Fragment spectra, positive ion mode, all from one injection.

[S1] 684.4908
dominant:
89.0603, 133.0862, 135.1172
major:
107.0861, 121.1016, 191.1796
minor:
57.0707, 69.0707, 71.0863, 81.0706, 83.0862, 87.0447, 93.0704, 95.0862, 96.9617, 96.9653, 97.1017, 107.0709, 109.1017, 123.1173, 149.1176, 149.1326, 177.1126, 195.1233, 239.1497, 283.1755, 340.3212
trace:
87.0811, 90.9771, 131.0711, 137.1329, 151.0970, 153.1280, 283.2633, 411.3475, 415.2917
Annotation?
Ion formula probably C34H70NO12+. tR 5.2 min. Collision energy 27.5.
Assigned peaks: 57.0707: C4H9+; 69.0707: C5H9+; 71.0863: C5H11+; 81.0706: C6H9+; 83.0862: C6H11+; 87.0447: C4H7O2+; 89.0603: C4H9O2+; 93.0704: C7H9+; 95.0862: C7H11+; 97.1017: C7H13+; 107.0709: C4H11O3+; 107.0861: C8H11+; 109.1017: C8H13+; 121.1016: C9H13+; 123.1173: C9H15+; 133.0862: C6H13O3+; 135.1172: C10H15+; 149.1176: C7H17O3+; 149.1326: C11H17+; 177.1126: C8H17O4+; 191.1796: C14H23+; 195.1233: C8H19O5+; 239.1497: C10H23O6+; 283.1755: C12H27O7+; 340.3212: C21H42NO2+
Ranked candidates for C34H66O12 [M+NH4]+: CC(C)CC(C)(C#CC(C)(CC(C)C)OCCOCCOCCOCCOCCO)OCCOCCOCCOCCOCCO 35%; something else 65%

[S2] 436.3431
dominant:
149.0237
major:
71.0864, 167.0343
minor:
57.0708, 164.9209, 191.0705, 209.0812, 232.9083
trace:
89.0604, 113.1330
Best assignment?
Tentatively Diisononyl phthalate, CC(C)CCCCCCOC(=O)c1ccccc1C(=O)OCCCCCCC(C)C or a related isomer (C26H42O4, [M+NH4]+). Likely class: Benzene and substituted derivatives. tR 5.2 min. Collision energy 27.5.
Assigned peaks: 57.0708: C4H9+; 71.0864: C5H11+; 149.0237: C8H5O3+; 167.0343: C8H7O4+; 191.0705: C11H11O3+; 209.0812: C11H13O4+
Ranked candidates for C26H42O4 [M+NH4]+: Diisononyl phthalate, CC(C)CCCCCCOC(=O)c1ccccc1C(=O)OCCCCCCC(C)C 27%; 3-O-pentadecyl 1-O-propyl benzene-1,3-dicarboxylate, CCCCCCCCCCCCCCCOC(=O)c1cccc(C(=O)OCCC)c1 3%; Dinonyl phthalate, CCCCCCCCCOC(=O)c1ccccc1C(=O)OCCCCCCCCC 3%; Octyl decyl phthalate, CCCCCCCCCCOC(=O)c1ccccc1C(=O)OCCCCCCCC 3%; something else 64%

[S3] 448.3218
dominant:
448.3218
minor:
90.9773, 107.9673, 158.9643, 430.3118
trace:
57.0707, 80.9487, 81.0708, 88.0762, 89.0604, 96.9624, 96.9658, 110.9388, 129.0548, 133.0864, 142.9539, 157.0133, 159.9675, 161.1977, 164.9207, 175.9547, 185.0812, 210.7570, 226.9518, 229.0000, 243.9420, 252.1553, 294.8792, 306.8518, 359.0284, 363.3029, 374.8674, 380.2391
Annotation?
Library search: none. Formula: undetermined. Neutral losses: H2O to 430.3118. Small ions: 133.0864 C6H13O3+, 129.0548 C6H9O3+, 89.0604 C4H9O2+, 88.0762 C4H10NO+. Commonly read as 89.0604 (polyethylene glycol unit), though other structures fit. tR 5.3 min. Collision energy 27.5.

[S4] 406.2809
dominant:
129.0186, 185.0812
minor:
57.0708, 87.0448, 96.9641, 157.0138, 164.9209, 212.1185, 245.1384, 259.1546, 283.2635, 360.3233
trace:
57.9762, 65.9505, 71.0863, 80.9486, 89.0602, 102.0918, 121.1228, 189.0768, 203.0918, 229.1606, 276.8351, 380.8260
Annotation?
Tentatively CCCCCCOC(=O)C(O)(CC(=O)OCCCC)CC(=O)OCCCC or a related isomer (C20H36O7, [M+NH4]+). Likely class: Carboxylic acids and derivatives. tR 5.2 min. Collision energy 27.5.
Assigned peaks: 57.0708: C4H9+; 87.0448: C4H7O2+; 129.0186: C5H5O4+; 157.0138: C6H5O5+; 185.0812: C9H13O4+; 245.1384: C12H21O5+; 259.1546: C13H23O5+; 283.2635: C18H35O2+
Ranked candidates for C20H36O7 [M+NH4]+: CCCCCCOC(=O)C(O)(CC(=O)OCCCC)CC(=O)OCCCC 41%; CCCCCCOC(=O)CC(O)(CC(=O)OCCCC)C(=O)OCCCC (in silico) 7%; something else 52%

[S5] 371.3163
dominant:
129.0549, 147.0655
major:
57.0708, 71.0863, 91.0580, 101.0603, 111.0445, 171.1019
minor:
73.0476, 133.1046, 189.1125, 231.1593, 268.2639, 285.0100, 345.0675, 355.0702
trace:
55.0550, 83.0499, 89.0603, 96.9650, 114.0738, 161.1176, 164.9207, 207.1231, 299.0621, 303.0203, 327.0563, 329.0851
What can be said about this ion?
[M+H]+ of C22H42O4, probably Di(2-ethylhexyl) adipate, CCCCC(CC)COC(=O)CCCCC(=O)OCC(CC)CCCC. Likely class: Fatty Acyls. tR 5.3 min. Collision energy 27.5.
Assigned peaks: 57.0708: C4H9+ (*CCCC); 71.0863: C5H11+; 101.0603: C5H9O2+; 111.0445: C6H7O2+; 129.0549: C6H9O3+; 147.0655: C6H11O4+; 171.1019: C9H15O3+; 189.1125: C9H17O4+; 231.1593: C12H23O4+
Ranked candidates for C22H42O4 [M+H]+: Di(2-ethylhexyl) adipate, CCCCC(CC)COC(=O)CCCCC(=O)OCC(CC)CCCC 86%; something else 14%

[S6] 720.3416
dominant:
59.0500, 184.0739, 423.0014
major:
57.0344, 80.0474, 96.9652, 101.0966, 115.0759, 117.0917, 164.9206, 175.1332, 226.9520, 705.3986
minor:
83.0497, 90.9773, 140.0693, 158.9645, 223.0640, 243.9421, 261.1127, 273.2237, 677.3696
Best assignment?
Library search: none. Formula: undetermined. Small ions: 117.0917 C6H13O2+, 115.0759 C6H11O2+, 101.0966 C6H13O+, 83.0497 C5H7O+. tR 5.2 min. Collision energy 27.5.

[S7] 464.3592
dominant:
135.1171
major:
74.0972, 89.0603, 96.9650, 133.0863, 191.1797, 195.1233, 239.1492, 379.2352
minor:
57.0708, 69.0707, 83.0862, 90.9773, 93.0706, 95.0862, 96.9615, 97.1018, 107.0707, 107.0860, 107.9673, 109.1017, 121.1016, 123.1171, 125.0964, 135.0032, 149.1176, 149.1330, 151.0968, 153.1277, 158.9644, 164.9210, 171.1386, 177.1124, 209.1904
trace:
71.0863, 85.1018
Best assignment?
Ion formula probably C24H50NO7+. This spectrum alone may not be enough to confirm it. tR 5.4 min. Collision energy 27.5.
Assigned peaks: 57.0708: C4H9+; 69.0707: C5H9+; 71.0863: C5H11+; 83.0862: C6H11+; 85.1018: C6H13+; 93.0706: C7H9+; 95.0862: C7H11+; 97.1018: C7H13+; 107.0707: C4H11O3+; 107.0860: C8H11+; 109.1017: C8H13+; 121.1016: C9H13+; 123.1171: C9H15+; 125.0964: C8H13O+; 135.1171: C10H15+; 149.1176: C7H17O3+; 149.1330: C11H17+; 151.0968: C6H15O4+; 153.1277: C10H17O+; 171.1386: C10H19O2+; 191.1797: C14H23+; 195.1233: C8H19O5+; 209.1904: C14H25O+; 239.1492: C10H23O6+

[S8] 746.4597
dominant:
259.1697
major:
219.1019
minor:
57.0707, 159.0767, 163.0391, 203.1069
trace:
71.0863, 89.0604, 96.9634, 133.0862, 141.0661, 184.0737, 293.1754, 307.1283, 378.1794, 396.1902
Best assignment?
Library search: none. Candidate ion formulas, none certain: C38H65N3NaO10+ (92% of fragment height). Small ions: 159.0767 C6H11N2O3+. tR 5.2 min. Collision energy 27.5.

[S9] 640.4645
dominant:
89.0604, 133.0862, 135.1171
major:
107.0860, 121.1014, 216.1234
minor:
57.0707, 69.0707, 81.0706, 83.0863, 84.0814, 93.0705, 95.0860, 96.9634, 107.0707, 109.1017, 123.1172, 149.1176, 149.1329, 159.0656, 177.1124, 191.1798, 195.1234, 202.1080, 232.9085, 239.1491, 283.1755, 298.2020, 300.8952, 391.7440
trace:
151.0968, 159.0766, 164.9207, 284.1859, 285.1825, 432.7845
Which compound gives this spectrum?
Ion formula probably C32H66NO11+. This spectrum alone may not be enough to confirm it. tR 5.2 min. Collision energy 27.5.
Assigned peaks: 57.0707: C4H9+; 69.0707: C5H9+; 81.0706: C6H9+; 83.0863: C6H11+; 89.0604: C4H9O2+; 93.0705: C7H9+; 95.0860: C7H11+; 107.0707: C4H11O3+; 107.0860: C8H11+; 109.1017: C8H13+; 121.1014: C9H13+; 123.1172: C9H15+; 133.0862: C6H13O3+; 135.1171: C10H15+; 149.1176: C7H17O3+; 149.1329: C11H17+; 151.0968: C6H15O4+; 159.0656: C7H11O4+; 177.1124: C8H17O4+; 191.1798: C14H23+; 195.1234: C8H19O5+; 202.1080: C9H16NO4+; 216.1234: C10H18NO4+; 239.1491: C10H23O6+; 283.1755: C12H27O7+; 284.1859: C15H26NO4+; 298.2020: C16H28NO4+

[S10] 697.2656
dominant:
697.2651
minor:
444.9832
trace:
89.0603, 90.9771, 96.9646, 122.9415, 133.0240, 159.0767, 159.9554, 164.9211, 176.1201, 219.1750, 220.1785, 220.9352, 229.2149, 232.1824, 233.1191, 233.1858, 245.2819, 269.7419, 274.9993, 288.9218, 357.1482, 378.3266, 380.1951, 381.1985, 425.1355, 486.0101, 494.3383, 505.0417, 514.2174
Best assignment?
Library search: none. Formula: undetermined. Small ions: 159.0767 C6H11N2O3+, 89.0603 C4H9O2+. tR 5.2 min. Collision energy 27.5.

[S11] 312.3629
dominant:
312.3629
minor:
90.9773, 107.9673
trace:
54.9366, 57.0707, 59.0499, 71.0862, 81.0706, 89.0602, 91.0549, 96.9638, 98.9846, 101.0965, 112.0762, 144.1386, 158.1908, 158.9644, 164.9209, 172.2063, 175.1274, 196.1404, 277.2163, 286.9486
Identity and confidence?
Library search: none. Formula: undetermined. Small ions: 172.2063 C11H26N+, 158.1908 C10H24N+, 112.0762 C6H10NO+, 101.0965 C6H13O+, 91.0549 C7H7+, 89.0602 C4H9O2+, 81.0706 C6H9+, 71.0862 C5H11+. Commonly read as 91.0549 (benzyl or tropylium), though other structures fit. tR 5.3 min. Collision energy 27.5.

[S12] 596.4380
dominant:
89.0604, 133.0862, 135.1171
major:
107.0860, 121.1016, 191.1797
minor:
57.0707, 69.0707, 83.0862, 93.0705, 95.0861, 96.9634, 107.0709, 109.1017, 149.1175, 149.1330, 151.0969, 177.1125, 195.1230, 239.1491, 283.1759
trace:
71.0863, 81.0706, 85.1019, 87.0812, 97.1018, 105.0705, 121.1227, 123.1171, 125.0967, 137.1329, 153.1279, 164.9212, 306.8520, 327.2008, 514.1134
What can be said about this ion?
Ion formula probably C30H62NO10+. tR 5.2 min. Collision energy 27.5.
Assigned peaks: 57.0707: C4H9+; 69.0707: C5H9+; 83.0862: C6H11+; 89.0604: C4H9O2+; 93.0705: C7H9+; 95.0861: C7H11+; 97.1018: C7H13+; 105.0705: C8H9+; 107.0709: C4H11O3+; 107.0860: C8H11+; 109.1017: C8H13+; 121.1016: C9H13+; 133.0862: C6H13O3+; 135.1171: C10H15+; 149.1175: C7H17O3+; 149.1330: C11H17+; 151.0969: C6H15O4+; 153.1279: C10H17O+; 177.1125: C8H17O4+; 191.1797: C14H23+; 195.1230: C8H19O5+; 239.1491: C10H23O6+; 283.1759: C12H27O7+

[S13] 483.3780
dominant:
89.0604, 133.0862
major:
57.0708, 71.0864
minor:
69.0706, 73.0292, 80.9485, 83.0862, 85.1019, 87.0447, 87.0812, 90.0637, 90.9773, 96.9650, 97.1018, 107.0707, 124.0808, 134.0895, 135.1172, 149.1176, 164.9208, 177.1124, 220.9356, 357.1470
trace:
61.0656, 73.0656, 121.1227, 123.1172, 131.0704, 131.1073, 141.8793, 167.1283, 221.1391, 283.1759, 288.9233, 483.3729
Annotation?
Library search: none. Formula: undetermined. Small ions: 149.1176 C7H17O3+, 135.1172 C10H15+, 133.0862 C6H13O3+, 107.0707 C4H11O3+, 97.1018 C7H13+, 89.0604 C4H9O2+, 87.0812 C5H11O+, 87.0447 C4H7O2+, 85.1019 C6H13+, 83.0862 C6H11+. Commonly read as 133.0862 (polyethylene glycol unit), 89.0604 (polyethylene glycol unit), though other structures fit. tR 5.2 min. Collision energy 27.5.

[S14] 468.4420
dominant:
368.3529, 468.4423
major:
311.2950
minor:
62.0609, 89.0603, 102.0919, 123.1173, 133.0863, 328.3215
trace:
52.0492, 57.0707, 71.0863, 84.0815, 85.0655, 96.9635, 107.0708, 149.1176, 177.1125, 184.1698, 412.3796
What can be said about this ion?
Tentatively CCCCCCCCCCCCCCCCCC(=O)OCCN1C(C)(C)CC(O)CC1(C)C or a related isomer (C29H57NO3, [M+H]+). tR 5.2 min. Collision energy 27.5.
Assigned peaks: 57.0707: C4H9+; 62.0609: C2H8NO+; 85.0655: C5H9O+; 102.0919: C5H12NO+; 123.1173: C9H15+; 311.2950: C20H39O2+; 328.3215: C20H42NO2+; 368.3529: C23H46NO2+; 468.4423: precursor
Ranked candidates for C29H57NO3 [M+H]+: CCCCCCCCCCCCCCCCCC(=O)OCCN1C(C)(C)CC(O)CC1(C)C 70%; something else 30%

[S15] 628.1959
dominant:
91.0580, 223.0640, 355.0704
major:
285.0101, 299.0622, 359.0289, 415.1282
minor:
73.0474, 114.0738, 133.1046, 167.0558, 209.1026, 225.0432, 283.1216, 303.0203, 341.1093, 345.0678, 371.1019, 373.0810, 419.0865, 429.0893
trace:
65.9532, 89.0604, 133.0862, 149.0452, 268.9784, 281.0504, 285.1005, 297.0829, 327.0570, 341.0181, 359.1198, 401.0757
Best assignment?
Reads as siloxane background ion. tR 5.3 min. Collision energy 27.5.

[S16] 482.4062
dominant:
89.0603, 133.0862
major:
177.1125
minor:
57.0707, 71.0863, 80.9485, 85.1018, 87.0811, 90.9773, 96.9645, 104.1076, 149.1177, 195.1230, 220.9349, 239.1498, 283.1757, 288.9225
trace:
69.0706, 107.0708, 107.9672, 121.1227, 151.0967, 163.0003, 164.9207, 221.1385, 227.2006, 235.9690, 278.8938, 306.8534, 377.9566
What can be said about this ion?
Ion C25H56NO7+, likely [M+NH4]+ of C25H52O7; structure open. Likely class: Organooxygen compounds. tR 5.2 min. Collision energy 27.5.
Assigned peaks: 57.0707: C4H9+; 69.0706: C5H9+; 71.0863: C5H11+; 85.1018: C6H13+; 87.0811: C5H11O+; 149.1177: C7H17O3+; 195.1230: C8H19O5+; 239.1498: C10H23O6+; 283.1757: C12H27O7+
Ranked candidates for C25H52O7 [M+NH4]+: CCCCCCCCCCCCCOCCOCCOCCOCCOCCOCCO 15%; CCCCCCCCCCCC(C)OCCOCCOCCOCCOCCOCCO (in silico) 8%; something else 77%

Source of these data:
Species: Homo sapiens
MS platform: Thermo Q Exactive Orbitrap
Extract: acetonitrile phase (polar lipids)
Material: adipose tissue
Clinical group: healthy
Sample: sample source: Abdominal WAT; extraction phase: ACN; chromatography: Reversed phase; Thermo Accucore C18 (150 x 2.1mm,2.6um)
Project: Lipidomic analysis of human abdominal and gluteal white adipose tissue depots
